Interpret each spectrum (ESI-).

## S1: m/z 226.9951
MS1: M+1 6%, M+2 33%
57.033/158 C3H5O-, 71.012/182 C3H3O2-, 83.012/109 C4H3O2-, 85.028/122 C4H5O2-, 99.007/1000 C4H3O3-, 111.007/453 C5H3O3-
112.986/898 C4HO4-, 129.018/240 C5H5O4- (loss of CH3ClO3), 173.008/219 C6H5O6- (loss of H3ClO), 226.995/100 C6H8ClO7- (precursor)
Interpretation: Ion C6H8ClO7-, likely [M-H]- of C6H9ClO7; structure open. Confidence 0.81. It comes off at 4.6 min. Energy setting: 30.
Candidates, with the chance of each: O=C1OC(C(O)CO)C2(O)OC12O as [M+Cl]-: 8%; 5-[(1S)-1,2-dihydroxyethyl]-4-hydroperoxyoxolane-2,3-dione, O=C1OC(C(O)CO)C(OO)C1=O as [M+Cl]-: 7%; 5-[(1S)-1,2-dihydroxyethyl]-3,3-dihydroxyoxolane-2,4-dione, O=C1OC(C(O)CO)C(=O)C1(O)O as [M+Cl]-: 6%; O=C(O)C(O)C(O)C(Cl)C(O)C(=O)O as [M-H]- (in silico): 4%; not listed: 75%

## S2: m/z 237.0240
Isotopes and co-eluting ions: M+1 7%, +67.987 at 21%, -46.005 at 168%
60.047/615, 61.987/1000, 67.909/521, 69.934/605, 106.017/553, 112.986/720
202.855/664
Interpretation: Likely inorganic or metal-containing ion. Confidence 0.65. It comes off at 4.6 min. Energy setting: 30.

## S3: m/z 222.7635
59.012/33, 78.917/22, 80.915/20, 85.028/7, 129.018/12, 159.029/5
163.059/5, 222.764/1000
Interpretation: Likely inorganic or metal-containing ion. This scan alone may not settle the call. Confidence 0.77. It comes off at 4.6 min. Energy setting: 30.

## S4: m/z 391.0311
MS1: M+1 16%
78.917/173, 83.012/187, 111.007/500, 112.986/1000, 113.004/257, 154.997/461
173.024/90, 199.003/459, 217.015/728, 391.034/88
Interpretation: Ranked ion formulas (unconfirmed): C14H15O11S-, score 0.45. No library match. It comes off at 4.7 min. Energy setting: 30.

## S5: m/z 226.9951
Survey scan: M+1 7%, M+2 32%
57.033/195 C3H5O-, 71.012/185 C3H3O2-, 83.012/111 C4H3O2-, 85.028/155 C4H5O2-, 99.007/1000 C4H3O3-, 111.007/456 C5H3O3-
112.986/859 C4HO4-, 129.018/203 C5H5O4- (loss of CH3ClO3), 142.997/108 C5H3O5- (loss of CH5ClO2), 173.007/240 C6H5O6- (loss of H3ClO)
Interpretation: Ion C6H8ClO7-, likely [M-H]- of C6H9ClO7; structure open. Confidence 0.81. It comes off at 4.7 min. Energy setting: 30.
Candidates, with the chance of each: O=C1OC(C(O)CO)C2(O)OC12O as [M+Cl]-: 8%; 5-[(1S)-1,2-dihydroxyethyl]-4-hydroperoxyoxolane-2,3-dione, O=C1OC(C(O)CO)C(OO)C1=O as [M+Cl]-: 7%; 5-[(1S)-1,2-dihydroxyethyl]-3,3-dihydroxyoxolane-2,4-dione, O=C1OC(C(O)CO)C(=O)C1(O)O as [M+Cl]-: 6%; O=C(O)C(O)C(O)C(Cl)C(O)C(=O)O as [M-H]- (in silico): 4%; not listed: 75%

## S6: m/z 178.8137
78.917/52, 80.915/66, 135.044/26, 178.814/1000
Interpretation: Likely inorganic or metal-containing ion. Confidence 0.80. It comes off at 4.7 min. Energy setting: 30.

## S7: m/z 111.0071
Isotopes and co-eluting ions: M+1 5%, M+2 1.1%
55.017/310 C3H3O- (loss of C2O2), 83.012/1000 C4H3O2- (loss of CO), 111.007/151 C5H3O3- (precursor)
Interpretation: Ion C5H3O3-, likely [M-H]- of C5H4O3; structure open. This scan alone may not settle the call. Confidence 0.78. It comes off at 4.7 min. Energy setting: 30.

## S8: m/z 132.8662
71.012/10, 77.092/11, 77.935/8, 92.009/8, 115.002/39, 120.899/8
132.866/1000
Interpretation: Formula: undetermined. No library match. It comes off at 4.7 min. Energy setting: 30.

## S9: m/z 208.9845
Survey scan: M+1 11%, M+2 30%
99.007/100 C4H3O3-, 112.986/177 C4HO4- (loss of C2H5ClO2), 142.997/1000 C5H3O5- (loss of CH3ClO), 173.007/212 C6H5O6- (loss of HCl)
Interpretation: [M+Cl]- of C6H6O6, probably Dehydroascorbic acid, O=C1OC(C(O)CO)C(=O)C1=O. Confidence 0.80. It comes off at 4.7 min. Energy setting: 30.
Candidates for C6H6O6 [M+Cl]-, with the chance of each: Dehydroascorbic acid, O=C1OC(C(O)CO)C(=O)C1=O: 80%; not listed: 20%

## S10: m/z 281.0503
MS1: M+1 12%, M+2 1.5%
57.033/99 C3H5O-, 71.012/154 C3H3O2-, 89.023/574 C3H5O3-, 99.007/636 C4H3O3-, 111.007/459 C5H3O3-, 112.986/1000 C4HO4-
129.018/123 C5H5O4-, 142.997/279 C5H3O5-, 173.008/272 C6H5O6-, 234.814/84
Interpretation: Tentative composition C9H13O10-. Confidence 0.69. It comes off at 4.7 min. Energy setting: 30.
Candidates for C9H14O10 [M-H]-, with the chance of each: 2,3,5-trihydroxy-4-(2-hydroxypropanoyloxy)hexanedioic acid, CC(O)C(=O)OC(C(O)C(=O)O)C(O)C(O)C(=O)O: 6%; O=C(O)CC(O)(CC(=O)OC(O)C(O)CO)C(=O)O: 4%; O=C(O)C(C(=O)O)C1(O)OC(CO)C(O)C(O)C1O (in silico): 3%; not listed: 87%

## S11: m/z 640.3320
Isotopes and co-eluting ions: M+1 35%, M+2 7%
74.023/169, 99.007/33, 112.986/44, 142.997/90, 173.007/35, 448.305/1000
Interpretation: Low-mass fragments fit 142.997 C5H3O5-, 74.023 C2H4NO2-. Ranked ion formulas (unconfirmed): C32H50NO12-, score 0.38. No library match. It comes off at 4.7 min. Energy setting: 30.

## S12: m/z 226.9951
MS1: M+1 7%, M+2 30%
57.033/167 C3H5O-, 71.012/181 C3H3O2-, 83.012/120 C4H3O2-, 85.028/150 C4H5O2-, 99.007/1000 C4H3O3-, 111.007/444 C5H3O3-
112.986/873 C4HO4-, 129.018/249 C5H5O4- (loss of CH3ClO3), 142.997/119 C5H3O5- (loss of CH5ClO2), 173.008/262 C6H5O6- (loss of H3ClO)
Interpretation: Ion C6H8ClO7-, likely [M-H]- of C6H9ClO7; structure open. Confidence 0.81. It comes off at 4.7 min. Energy setting: 30.
Candidates, with the chance of each: O=C1OC(C(O)CO)C2(O)OC12O as [M+Cl]-: 8%; 5-[(1S)-1,2-dihydroxyethyl]-4-hydroperoxyoxolane-2,3-dione, O=C1OC(C(O)CO)C(OO)C1=O as [M+Cl]-: 7%; 5-[(1S)-1,2-dihydroxyethyl]-3,3-dihydroxyoxolane-2,4-dione, O=C1OC(C(O)CO)C(=O)C1(O)O as [M+Cl]-: 6%; O=C(O)C(O)C(O)C(Cl)C(O)C(=O)O as [M-H]- (in silico): 4%; not listed: 75%

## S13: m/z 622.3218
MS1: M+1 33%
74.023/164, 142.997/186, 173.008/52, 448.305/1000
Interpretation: Low-mass fragments fit 142.997 C5H3O5-, 74.023 C2H4NO2-. Ranked ion formulas (unconfirmed): C32H48NO11-, score 0.37. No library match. It comes off at 4.8 min. Energy setting: 30.

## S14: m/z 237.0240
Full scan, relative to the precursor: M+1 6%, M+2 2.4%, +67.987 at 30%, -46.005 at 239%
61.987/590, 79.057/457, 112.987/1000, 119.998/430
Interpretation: Tentative composition C7H9O9-. Another ion of the same compound would help confirm this. Some main peaks are unassigned, so the spectrum may be mixed. It comes off at 4.8 min. Energy setting: 30.

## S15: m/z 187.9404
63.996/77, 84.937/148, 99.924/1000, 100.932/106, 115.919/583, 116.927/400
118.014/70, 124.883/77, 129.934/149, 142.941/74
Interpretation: Likely inorganic or metal-containing ion. Confidence 0.80. It comes off at 4.8 min. Energy setting: 30.

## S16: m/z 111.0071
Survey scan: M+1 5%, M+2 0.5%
55.017/299 C3H3O- (loss of C2O2), 83.012/1000 C4H3O2- (loss of CO), 111.007/186 C5H3O3- (precursor)
Interpretation: Ion C5H3O3-, likely [M-H]- of C5H4O3; structure open. Confidence 0.77. It comes off at 4.8 min. Energy setting: 30.
Candidates for C5H4O3 [M-H]-, with the chance of each: 3-hydroxy-2H-pyran-2-one, O=c1occcc1O: 17%; 3-Hydroxy-4H-pyran-4-one, O=c1ccocc1O: 4%; not listed: 79%

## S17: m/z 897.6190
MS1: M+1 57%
74.023/97 C2H4NO2-, 448.305/1000 C26H42NO5-
Interpretation: Tentative composition C52H85N2O10-. Confidence 0.76. It comes off at 4.8 min. Energy setting: 30.

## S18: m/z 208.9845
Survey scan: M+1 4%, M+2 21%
71.012/39, 96.902/31, 99.007/135 C4H3O3-, 112.986/185 C4HO4- (loss of C2H5ClO2), 142.997/1000 C5H3O5- (loss of CH3ClO), 173.008/215 C6H5O6- (loss of HCl)
183.799/34
Interpretation: [M+Cl]- of C6H6O6, probably Dehydroascorbic acid, O=C1OC(C(O)CO)C(=O)C1=O. Confidence 0.80. It comes off at 4.8 min. Energy setting: 30.
Candidates for C6H6O6 [M+Cl]-, with the chance of each: Dehydroascorbic acid, O=C1OC(C(O)CO)C(=O)C1=O: 80%; not listed: 20%

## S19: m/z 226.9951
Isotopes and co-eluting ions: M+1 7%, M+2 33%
57.033/136 C3H5O-, 71.012/183 C3H3O2-, 83.012/119 C4H3O2-, 85.028/155 C4H5O2-, 99.007/1000 C4H3O3-, 111.007/482 C5H3O3-
112.986/931 C4HO4-, 129.018/236 C5H5O4- (loss of CH3ClO3), 173.007/294 C6H5O6- (loss of H3ClO), 226.996/144 C6H8ClO7- (precursor)
Interpretation: Ion C6H8ClO7-, likely [M-H]- of C6H9ClO7; structure open. Confidence 0.81. It comes off at 4.8 min. Energy setting: 30.
Candidates, with the chance of each: O=C1OC(C(O)CO)C2(O)OC12O as [M+Cl]-: 8%; 5-[(1S)-1,2-dihydroxyethyl]-4-hydroperoxyoxolane-2,3-dione, O=C1OC(C(O)CO)C(OO)C1=O as [M+Cl]-: 7%; 5-[(1S)-1,2-dihydroxyethyl]-3,3-dihydroxyoxolane-2,4-dione, O=C1OC(C(O)CO)C(=O)C1(O)O as [M+Cl]-: 6%; O=C(O)C(O)C(O)C(Cl)C(O)C(=O)O as [M-H]- (in silico): 4%; not listed: 75%

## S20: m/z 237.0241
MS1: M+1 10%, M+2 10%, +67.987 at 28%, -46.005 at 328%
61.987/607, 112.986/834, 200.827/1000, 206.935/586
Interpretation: Likely inorganic or metal-containing ion. Confidence 0.65. It comes off at 4.8 min. Energy setting: 30.

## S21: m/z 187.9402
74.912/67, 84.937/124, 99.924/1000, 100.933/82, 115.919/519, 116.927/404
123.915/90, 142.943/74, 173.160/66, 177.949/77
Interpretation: Likely inorganic or metal-containing ion. Confidence 0.80. It comes off at 4.8 min. Energy setting: 30.

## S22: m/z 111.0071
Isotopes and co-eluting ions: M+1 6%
55.017/307 C3H3O- (loss of C2O2), 83.012/1000 C4H3O2- (loss of CO), 111.007/189 C5H3O3- (precursor)
Interpretation: Ion C5H3O3-, likely [M-H]- of C5H4O3; structure open. Confidence 0.77. It comes off at 4.8 min. Energy setting: 30.
Candidates for C5H4O3 [M-H]-, with the chance of each: 3-hydroxy-2H-pyran-2-one, O=c1occcc1O: 17%; 3-Hydroxy-4H-pyran-4-one, O=c1ccocc1O: 4%; not listed: 79%

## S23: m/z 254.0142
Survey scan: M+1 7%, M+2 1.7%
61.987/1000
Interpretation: Likely inorganic or metal-containing ion. Confidence 0.65. It comes off at 4.8 min. Energy setting: 30.

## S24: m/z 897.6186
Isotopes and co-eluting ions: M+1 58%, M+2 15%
74.023/101 C2H4NO2-, 448.305/1000 C26H42NO5-
Interpretation: Tentative composition C52H85N2O10-. Confidence 0.76. It comes off at 4.8 min. Energy setting: 30.

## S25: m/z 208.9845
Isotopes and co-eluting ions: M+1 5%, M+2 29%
76.960/43, 99.007/53 C4H3O3-, 112.986/180 C4HO4- (loss of C2H5ClO2), 142.997/1000 C5H3O5- (loss of CH3ClO), 173.008/117 C6H5O6- (loss of HCl)
Interpretation: [M+Cl]- of C6H6O6, probably Dehydroascorbic acid, O=C1OC(C(O)CO)C(=O)C1=O. Confidence 0.80. It comes off at 4.8 min. Energy setting: 30.
Candidates for C6H6O6 [M+Cl]-, with the chance of each: Dehydroascorbic acid, O=C1OC(C(O)CO)C(=O)C1=O: 80%; not listed: 20%

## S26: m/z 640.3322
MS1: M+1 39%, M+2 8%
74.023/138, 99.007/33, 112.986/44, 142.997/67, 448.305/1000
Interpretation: Ranked ion formulas (unconfirmed): C32H50NO12-, score 0.54. Top candidate: [M-H]- of C32H51NO12. If C32H50NO12-: main product ions: 448.305 C26H42NO5-, 142.997 C5H3O5-, 112.986 C4HO4-, 74.023 C2H4NO2-. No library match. It comes off at 4.8 min. Energy setting: 30.

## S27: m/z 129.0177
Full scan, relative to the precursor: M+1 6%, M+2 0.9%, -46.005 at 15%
53.927/96, 57.033/689 C3H5O- (loss of C2O3), 62.927/93, 67.017/1000 C4H3O- (loss of CH2O3)
Interpretation: Tentative composition C5H5O4-. Confidence 0.52. It comes off at 4.8 min. Energy setting: 30.

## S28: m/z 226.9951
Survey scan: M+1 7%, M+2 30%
57.033/196 C3H5O-, 71.012/204 C3H3O2-, 83.012/127 C4H3O2-, 85.028/150 C4H5O2-, 99.007/1000 C4H3O3-, 111.007/472 C5H3O3-
112.986/875 C4HO4-, 129.018/274 C5H5O4- (loss of CH3ClO3), 173.008/293 C6H5O6- (loss of H3ClO), 226.995/116 C6H8ClO7- (precursor)
Interpretation: Ion C6H8ClO7-, likely [M-H]- of C6H9ClO7; structure open. Confidence 0.81. It comes off at 4.9 min. Energy setting: 30.
Candidates, with the chance of each: O=C1OC(C(O)CO)C2(O)OC12O as [M+Cl]-: 8%; 5-[(1S)-1,2-dihydroxyethyl]-4-hydroperoxyoxolane-2,3-dione, O=C1OC(C(O)CO)C(OO)C1=O as [M+Cl]-: 7%; 5-[(1S)-1,2-dihydroxyethyl]-3,3-dihydroxyoxolane-2,4-dione, O=C1OC(C(O)CO)C(=O)C1(O)O as [M+Cl]-: 6%; O=C(O)C(O)C(O)C(Cl)C(O)C(=O)O as [M-H]- (in silico): 4%; not listed: 75%

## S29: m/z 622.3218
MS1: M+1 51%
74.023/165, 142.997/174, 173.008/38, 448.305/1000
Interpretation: Low-mass fragments fit 142.997 C5H3O5-, 74.023 C2H4NO2-. Ranked ion formulas (unconfirmed): C32H48NO11-, score 0.35. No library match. It comes off at 4.9 min. Energy setting: 30.

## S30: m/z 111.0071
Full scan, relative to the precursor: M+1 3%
55.017/406 C3H3O- (loss of C2O2), 83.012/1000 C4H3O2- (loss of CO), 89.888/48, 105.092/51, 111.007/365 C5H3O3- (precursor)
Interpretation: Ion C5H3O3-, likely [M-H]- of C5H4O3; structure open. Confidence 0.77. It comes off at 4.9 min. Energy setting: 30.
Candidates for C5H4O3 [M-H]-, with the chance of each: 3-hydroxy-2H-pyran-2-one, O=c1occcc1O: 17%; 3-Hydroxy-4H-pyran-4-one, O=c1ccocc1O: 5%; not listed: 78%

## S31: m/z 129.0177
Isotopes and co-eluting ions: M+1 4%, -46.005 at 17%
57.025/128, 57.033/720 C3H5O- (loss of C2O3), 57.041/130, 67.017/1000 C4H3O- (loss of CH2O3), 121.861/120
Interpretation: Tentative composition C5H5O4-. Confidence 0.52. It comes off at 4.9 min. Energy setting: 30.

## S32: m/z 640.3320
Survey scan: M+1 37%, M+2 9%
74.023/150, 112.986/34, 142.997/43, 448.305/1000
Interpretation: Low-mass fragments fit 74.023 C2H4NO2-. Ranked ion formulas (unconfirmed): C32H50NO12-, score 0.37. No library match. It comes off at 4.9 min. Energy setting: 30.

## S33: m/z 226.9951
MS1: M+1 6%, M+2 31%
57.033/186 C3H5O-, 71.012/182 C3H3O2-, 83.012/115 C4H3O2-, 85.028/159 C4H5O2-, 99.007/1000 C4H3O3-, 111.007/474 C5H3O3-
112.986/873 C4HO4-, 129.018/276 C5H5O4- (loss of CH3ClO3), 173.008/272 C6H5O6- (loss of H3ClO), 226.996/107 C6H8ClO7- (precursor)
Interpretation: Ion C6H8ClO7-, likely [M-H]- of C6H9ClO7; structure open. Confidence 0.81. It comes off at 4.9 min. Energy setting: 30.
Candidates, with the chance of each: O=C1OC(C(O)CO)C2(O)OC12O as [M+Cl]-: 8%; 5-[(1S)-1,2-dihydroxyethyl]-4-hydroperoxyoxolane-2,3-dione, O=C1OC(C(O)CO)C(OO)C1=O as [M+Cl]-: 7%; 5-[(1S)-1,2-dihydroxyethyl]-3,3-dihydroxyoxolane-2,4-dione, O=C1OC(C(O)CO)C(=O)C1(O)O as [M+Cl]-: 6%; O=C(O)C(O)C(O)C(Cl)C(O)C(=O)O as [M-H]- (in silico): 4%; not listed: 75%

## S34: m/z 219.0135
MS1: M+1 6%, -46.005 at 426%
57.033/284 C3H5O-, 71.012/183 C3H3O2-, 99.007/1000 C4H3O3-, 111.007/330 C5H3O3-, 112.986/731 C4HO4-, 129.018/382 C5H5O4- (loss of C2H2O4)
145.028/215, 201.018/269
Interpretation: Tentative composition C7H7O8-. Confidence 0.64. It comes off at 4.9 min. Energy setting: 30.

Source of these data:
Organism or sample type: Homo sapiens
Instrument: Thermo Q Exactive Plus Orbitrap
This injection: material: jejunum lumen supernatant; method: HILIC, negative mode; time: time point 7; factor: Time point 7
Project: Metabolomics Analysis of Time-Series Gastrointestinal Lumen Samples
